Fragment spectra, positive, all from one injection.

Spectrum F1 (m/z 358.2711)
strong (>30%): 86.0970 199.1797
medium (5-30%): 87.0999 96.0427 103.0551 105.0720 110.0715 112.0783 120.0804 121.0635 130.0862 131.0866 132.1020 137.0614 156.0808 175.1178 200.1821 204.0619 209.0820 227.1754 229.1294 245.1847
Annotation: Tentatively Leu-leu-leu, CC(C)CC(N)C(=O)NC(CC(C)C)C(=O)NC(CC(C)C)C(=O)O or a related isomer (C18H35N3O4, [M+H]+). RT 220 s.
Fragment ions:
- m/z 86.0970 C5H12N+
- m/z 103.0551 C8H7+
- m/z 110.0715 C5H8N3+
- m/z 120.0804 C8H10N+
- m/z 130.0862 C6H12NO2+
- m/z 132.1020 C6H14NO2+
- m/z 156.0808 C11H10N+
- m/z 199.1797 C11H23N2O+
- m/z 227.1754 C12H23N2O2+
- m/z 245.1847 C12H25N2O3+
Chance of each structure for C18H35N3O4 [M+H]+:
- 0.19 Leu-leu-leu, CC(C)CC(N)C(=O)NC(CC(C)C)C(=O)NC(CC(C)C)C(=O)O
- 0.05 Ile-Ile-Ile, CCC(C)C(N)C(=O)NC(C(=O)NC(C(=O)O)C(C)CC)C(C)CC
- 0.76 other

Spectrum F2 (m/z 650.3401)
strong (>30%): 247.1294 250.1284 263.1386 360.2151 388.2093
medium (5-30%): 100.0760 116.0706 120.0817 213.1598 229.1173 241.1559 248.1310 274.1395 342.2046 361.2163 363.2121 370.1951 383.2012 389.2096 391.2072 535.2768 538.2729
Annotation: Likely formula C31H47N5O10 ([M+H]+, ion C31H48N5O10+). Class: Carboxylic acids and derivatives. RT 227 s.
Fragment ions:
- m/z 100.0760 C5H10NO+
- m/z 116.0706 C5H10NO2+
- m/z 120.0817 C8H10N+
- m/z 213.1598 C11H21N2O2+
- m/z 241.1559 C12H21N2O3+
- m/z 247.1294 C10H19N2O5+
- m/z 250.1284 C10H20NO6+
- m/z 263.1386 C14H19N2O3+
- m/z 274.1395 C11H20N3O5+
- m/z 391.2072 C17H31N2O8+
- m/z 535.2768 C26H39N4O8+
- m/z 538.2729 C26H40N3O9+

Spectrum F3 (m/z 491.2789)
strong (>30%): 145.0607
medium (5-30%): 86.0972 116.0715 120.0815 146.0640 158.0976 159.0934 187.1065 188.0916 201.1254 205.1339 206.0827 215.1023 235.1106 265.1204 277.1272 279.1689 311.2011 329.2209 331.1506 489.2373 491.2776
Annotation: By mass alone: 145.0607 C5H9N2O3+, 120.0815 C8H10N+, 116.0715 C5H10NO2+, 86.0972 C5H12N+. Commonly read as 120.0815 (phenylalanine immonium), 86.0972 (leucine or isoleucine immonium), though other structures fit. No formula scored well. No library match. RT 227 s.

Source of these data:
Source: Mus musculus
Acquired on: maXis
Preparation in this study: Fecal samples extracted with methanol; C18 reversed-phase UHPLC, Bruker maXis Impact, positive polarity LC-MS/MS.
Material: feces
Method: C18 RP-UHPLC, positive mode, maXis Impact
Extract: methanol
Title: SEED Mouse Fecal
Repository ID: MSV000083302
